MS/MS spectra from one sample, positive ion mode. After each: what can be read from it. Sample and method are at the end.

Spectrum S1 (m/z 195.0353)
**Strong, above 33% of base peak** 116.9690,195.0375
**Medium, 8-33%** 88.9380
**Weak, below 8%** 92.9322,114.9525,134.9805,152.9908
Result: Likely inorganic or metal-containing ion. RT 5.2 min.

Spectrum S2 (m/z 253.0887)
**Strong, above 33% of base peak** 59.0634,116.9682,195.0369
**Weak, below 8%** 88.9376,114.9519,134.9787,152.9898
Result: Composition C9H17O8+; not identified further. Possibly formed in the source. Some main peaks are unassigned, so the spectrum may be mixed. RT 5.2 min.

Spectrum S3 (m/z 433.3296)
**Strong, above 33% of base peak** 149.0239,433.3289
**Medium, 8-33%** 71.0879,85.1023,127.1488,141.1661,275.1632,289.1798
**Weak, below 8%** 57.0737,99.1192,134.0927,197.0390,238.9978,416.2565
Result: Likely formula C27H44O4 ([M+H]+, ion C27H45O4+). RT 5.2 min.
Candidates for C27H44O4 [M+H]+, with the chance of each: 2-O-decyl 1-O-nonyl benzene-1,2-dicarboxylate, CCCCCCCCCCOC(=O)c1ccccc1C(=O)OCCCCCCCCC: 30% | CC(C)CCCCCCCOC(=O)c1ccccc1C(=O)OCCCCCCC(C)C: 3% | CC(CCCOC(=O)c1ccccc1C(=O)OCCC(C)CC(C)(C)C)CC(C)(C)C (in silico): 3% | something else: 64%

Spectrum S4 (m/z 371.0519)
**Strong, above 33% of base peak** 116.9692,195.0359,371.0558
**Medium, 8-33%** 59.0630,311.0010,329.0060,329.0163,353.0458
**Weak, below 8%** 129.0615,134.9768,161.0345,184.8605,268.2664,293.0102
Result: Neutral losses: H2O to 353.0458, C3H6 to 329.0060. Formula: undetermined. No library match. RT 5.3 min.

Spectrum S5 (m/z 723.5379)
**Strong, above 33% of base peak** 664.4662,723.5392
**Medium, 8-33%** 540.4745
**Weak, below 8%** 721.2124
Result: Neutral losses: C3H9N to 664.4662. A weak lead: SM 34:2;O2, C39H77N2O6P, [M+Na]+. RT 5.4 min.

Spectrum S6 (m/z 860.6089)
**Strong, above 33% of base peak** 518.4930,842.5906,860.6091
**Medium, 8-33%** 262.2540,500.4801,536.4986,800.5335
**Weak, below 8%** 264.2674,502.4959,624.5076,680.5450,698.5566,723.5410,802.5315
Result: Composition C46H86NO13+; not identified further. Likely class: Sphingolipids. RT 5.4 min.

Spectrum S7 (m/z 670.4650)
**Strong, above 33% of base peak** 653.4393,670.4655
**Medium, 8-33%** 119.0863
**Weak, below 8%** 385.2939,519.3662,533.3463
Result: Neutral losses: NH3 to 653.4393. Likely formula C40H60O7 ([M+NH4]+, ion C40H64NO7+). RT 5.4 min.
Candidates for C40H60O7 [M+NH4]+, with the chance of each: CCCCCCCCCCCCCCCCCC(=O)OCC(O)C1OC(c2ccc(C)cc2)OC2COC(c3ccc(C)cc3)OC21: 30% | CCCCCCCCCCCCCCCCCC(=O)OCC(O)C1OC(c2ccc(C)c(C)c2)OC2COC(c3ccccc3)OC21 (in silico): 3% | CCCCCCCCCCCCCCCC(=O)OCC(O)C1OC(c2ccc(CC)cc2)OC2COC(c3ccc(CC)cc3)OC21 (in silico): 3% | something else: 64%

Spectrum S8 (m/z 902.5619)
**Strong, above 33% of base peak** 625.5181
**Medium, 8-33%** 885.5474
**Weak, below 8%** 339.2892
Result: Neutral losses: NH3 to 885.5474. Likely formula C47H81O13P ([M+NH4]+, ion C47H85NO13P+). RT 5.5 min.

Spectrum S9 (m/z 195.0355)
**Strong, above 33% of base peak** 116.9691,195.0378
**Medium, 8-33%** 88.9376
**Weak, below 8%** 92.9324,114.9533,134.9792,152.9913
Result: Likely inorganic or metal-containing ion. RT 5.6 min.

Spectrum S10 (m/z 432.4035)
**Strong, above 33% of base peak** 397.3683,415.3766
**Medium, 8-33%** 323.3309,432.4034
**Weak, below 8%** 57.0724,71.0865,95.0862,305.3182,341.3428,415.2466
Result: Neutral losses: H2O + NH3 to 397.3683. A weak lead: MG 22:0, C25H50O4, [M+NH4]+. RT 5.6 min.

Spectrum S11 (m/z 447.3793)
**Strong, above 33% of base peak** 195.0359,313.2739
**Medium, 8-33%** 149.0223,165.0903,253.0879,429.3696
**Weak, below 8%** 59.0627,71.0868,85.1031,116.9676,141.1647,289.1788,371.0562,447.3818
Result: Neutral losses: H2O to 429.3696. Tentative composition C29H51O3+. RT 5.6 min.
Candidates for C29H50O3 [M+H]+, with the chance of each: Tocopherylquinone, CC1=C(C)C(=O)C(CCC(C)(O)CCCC(C)CCCC(C)CCCC(C)C)=C(C)C1=O: 48% | something else: 52%

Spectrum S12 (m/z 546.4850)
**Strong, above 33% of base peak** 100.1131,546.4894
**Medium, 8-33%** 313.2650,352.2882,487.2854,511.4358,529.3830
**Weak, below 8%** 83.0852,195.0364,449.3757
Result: By mass alone: 100.1131 C6H14N+, 83.0852 C6H11+. Formula candidates: C35H64NO3+ (58% of fragment height). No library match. RT 5.6 min.

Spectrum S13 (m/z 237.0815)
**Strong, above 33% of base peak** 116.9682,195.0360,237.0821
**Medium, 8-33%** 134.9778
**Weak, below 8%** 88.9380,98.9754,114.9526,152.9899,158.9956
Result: Reads as calcium adduct ion (CaC8H21O3S+). RT 5.7 min.

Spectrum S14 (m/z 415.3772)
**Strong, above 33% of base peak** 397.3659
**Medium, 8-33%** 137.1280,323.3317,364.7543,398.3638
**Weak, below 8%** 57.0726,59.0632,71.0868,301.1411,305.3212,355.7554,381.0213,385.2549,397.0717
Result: A weak lead: MG 22:0, C25H50O4, [M+H]+. This scan alone may not settle the call. RT 5.7 min.

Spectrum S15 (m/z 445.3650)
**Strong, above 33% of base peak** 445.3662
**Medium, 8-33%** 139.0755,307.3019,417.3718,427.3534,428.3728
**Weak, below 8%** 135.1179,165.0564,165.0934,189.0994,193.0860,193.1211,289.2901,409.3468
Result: Neutral losses: CO to 417.3718, 2 H2O to 409.3468. Tentative composition C29H49O3+. RT 5.7 min.

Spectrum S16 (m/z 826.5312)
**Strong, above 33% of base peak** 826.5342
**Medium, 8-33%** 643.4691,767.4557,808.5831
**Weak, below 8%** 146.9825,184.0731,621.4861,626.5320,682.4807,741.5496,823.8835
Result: Likely formula C46H78NO8P ([M+Na]+, ion C46H78NNaO8P+). RT 5.7 min.

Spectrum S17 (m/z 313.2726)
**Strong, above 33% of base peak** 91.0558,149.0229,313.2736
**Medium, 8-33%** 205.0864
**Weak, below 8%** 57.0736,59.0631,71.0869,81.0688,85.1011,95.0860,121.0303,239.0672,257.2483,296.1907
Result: Composition C19H37O3+; not identified further. This scan alone may not settle the call. RT 5.7 min.

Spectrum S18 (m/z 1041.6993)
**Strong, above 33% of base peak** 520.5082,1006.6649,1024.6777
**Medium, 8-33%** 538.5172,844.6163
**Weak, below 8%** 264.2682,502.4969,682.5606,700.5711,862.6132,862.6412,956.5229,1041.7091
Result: Neutral losses: NH3 to 1024.6777, H2O + NH3 to 1006.6649. Likely formula C52H97NO18 ([M+NH4]+, ion C52H101N2O18+). RT 5.8 min.
Candidates for C52H97NO18 [M+NH4]+, with the chance of each: CCCCCCCCCCCCCC=CC(O)C(COC1OC(CO)C(OC2OC(CO)C(OC3OC(CO)C(O)C(O)C3O)C(O)C2O)C(O)C1O)NC(=O)CCCCCCCCCCCCCCC: 30% | iGb3Cer d18:0/16:1, CCCCCCCCCC=CCCCCC(=O)NC(COC1OC(CO)C(OC2OC(CO)C(O)C(OC3OC(CO)C(O)C(O)C3O)C2O)C(O)C1O)C(O)CCCCCCCCCCCCCCC: 9% | CCCCCCCCCCCCCC=CC(O)C(COC1OC(COC2OC(COC3OC(CO)C(O)C(O)C3O)C(O)C(O)C2O)C(O)C(O)C1O)NC(=O)CCCCCCCCCCCCCCC: 6% | CCCCCCCCCCC=CCCCCCCCCCCCC(=O)NC(COC1OC(CO)C(OC2OC(CO)C(OC3OC(CO)C(O)C(O)C3O)C(O)C2O)C(O)C1O)C(O)CCCCCCC: 3% | something else: 52%

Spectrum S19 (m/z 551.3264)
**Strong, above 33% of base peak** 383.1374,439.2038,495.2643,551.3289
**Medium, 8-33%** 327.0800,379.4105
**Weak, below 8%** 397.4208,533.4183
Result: Neutral losses: C4H8 to 495.2643. Tentatively bis(2,4-ditert-butylphenyl) phenyl phosphate, CC(C)(C)c1ccc(OP(=O)(Oc2ccccc2)Oc2ccc(C(C)(C)C)cc2C(C)(C)C)c(C(C)(C)C)c1 (C34H47O4P, [M+H]+). RT 5.8 min.
Candidates for C34H47O4P [M+H]+, with the chance of each: bis(2,4-ditert-butylphenyl) phenyl phosphate, CC(C)(C)c1ccc(OP(=O)(Oc2ccccc2)Oc2ccc(C(C)(C)C)cc2C(C)(C)C)c(C(C)(C)C)c1: 55% | something else: 45%

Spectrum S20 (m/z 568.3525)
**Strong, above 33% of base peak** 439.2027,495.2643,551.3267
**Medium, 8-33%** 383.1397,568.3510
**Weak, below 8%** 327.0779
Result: Neutral losses: NH3 to 551.3267. Likely formula C34H47O4P ([M+NH4]+, ion C34H51NO4P+). RT 5.8 min.
Candidates for C34H47O4P [M+NH4]+, with the chance of each: bis(2,4-ditert-butylphenyl) phenyl phosphate, CC(C)(C)c1ccc(OP(=O)(Oc2ccccc2)Oc2ccc(C(C)(C)C)cc2C(C)(C)C)c(C(C)(C)C)c1: 22% | CC(C)(C)c1ccc(OP(=O)(Oc2ccc(C(C)(C)C)cc2)Oc2ccc(C(C)(C)C)cc2C(C)(C)C)cc1 (in silico): 12% | something else: 66%

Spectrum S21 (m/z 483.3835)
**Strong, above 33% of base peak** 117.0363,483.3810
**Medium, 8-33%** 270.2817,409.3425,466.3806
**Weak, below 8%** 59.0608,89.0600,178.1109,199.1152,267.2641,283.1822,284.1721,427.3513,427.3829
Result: By mass alone: 89.0600 C4H9O2+, 59.0608 C2H7N2+. Formula: undetermined. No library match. RT 5.8 min.

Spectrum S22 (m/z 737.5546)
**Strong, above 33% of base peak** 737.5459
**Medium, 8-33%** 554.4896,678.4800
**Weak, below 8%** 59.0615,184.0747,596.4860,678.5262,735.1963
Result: Formula candidates: C42H78N2O6P+ (94% of fragment height). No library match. RT 5.8 min.

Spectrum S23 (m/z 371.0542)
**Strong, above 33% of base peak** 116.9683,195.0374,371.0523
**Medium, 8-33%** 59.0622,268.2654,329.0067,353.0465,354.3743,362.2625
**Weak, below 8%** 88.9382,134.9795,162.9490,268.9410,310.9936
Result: Likely metal adduct ion. This scan alone may not settle the call. RT 5.9 min.

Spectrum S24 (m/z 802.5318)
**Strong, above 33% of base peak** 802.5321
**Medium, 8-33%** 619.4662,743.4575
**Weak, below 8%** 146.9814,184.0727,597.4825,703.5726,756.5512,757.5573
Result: Tentative composition C44H78NNaO8P+. RT 5.9 min.

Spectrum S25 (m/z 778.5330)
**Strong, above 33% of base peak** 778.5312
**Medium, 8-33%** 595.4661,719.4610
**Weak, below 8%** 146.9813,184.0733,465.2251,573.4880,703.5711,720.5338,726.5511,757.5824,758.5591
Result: Neutral losses: C3H9N to 719.4610. Tentative composition C42H78NNaO8P+. RT 5.9 min.

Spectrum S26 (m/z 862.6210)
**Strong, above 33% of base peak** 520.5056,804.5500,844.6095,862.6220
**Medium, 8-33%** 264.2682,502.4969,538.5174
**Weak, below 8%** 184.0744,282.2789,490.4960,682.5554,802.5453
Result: Neutral losses: C12H20O10 to 538.5174. A weak lead: Hex2Cer 34:1;O2, C46H87NO13, [M+H]+. RT 5.9 min.

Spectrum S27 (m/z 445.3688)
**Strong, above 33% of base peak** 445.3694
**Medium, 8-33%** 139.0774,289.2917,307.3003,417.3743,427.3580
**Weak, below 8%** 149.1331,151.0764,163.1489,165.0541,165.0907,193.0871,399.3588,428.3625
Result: Neutral losses: CO to 417.3743. Composition C29H49O3+; not identified further. RT 6.1 min.
Candidates for C29H48O3 [M+H]+, with the chance of each: CC(=CCC1=C(C)C(=O)C2(C)OC2(C)C1=O)CCCC(C)CCCC(C)CCCC(C)C: 6% | Cc1c(C)c2c(c(C=O)c1O)CCC(C)(CCCC(C)CCCC(C)CCCC(C)C)O2: 4% | something else: 90%

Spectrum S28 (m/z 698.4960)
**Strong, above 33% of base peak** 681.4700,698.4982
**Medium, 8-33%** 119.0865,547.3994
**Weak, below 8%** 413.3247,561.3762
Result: Tentative composition C42H68NO7+. RT 6.2 min.
Candidates for C42H64O7 [M+NH4]+, with the chance of each: CCCCCCCCCCCCCCCCCC(=O)OCC(O)C1OC(c2ccc(C)c(C)c2)OC2COC(c3ccc(C)c(C)c3)OC21: 14% | something else: 86%

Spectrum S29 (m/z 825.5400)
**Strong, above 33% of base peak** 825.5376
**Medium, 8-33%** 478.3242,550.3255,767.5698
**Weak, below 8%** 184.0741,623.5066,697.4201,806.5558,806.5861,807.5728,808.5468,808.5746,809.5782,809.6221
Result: Tentative composition C44H78N2O10P+. This scan alone may not settle the call. RT 6.3 min.

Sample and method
Source: Homo sapiens
Sample: material: fasted plasma; method: positive mode QTOF; clinical group: bipolar disorder (type I)
Study: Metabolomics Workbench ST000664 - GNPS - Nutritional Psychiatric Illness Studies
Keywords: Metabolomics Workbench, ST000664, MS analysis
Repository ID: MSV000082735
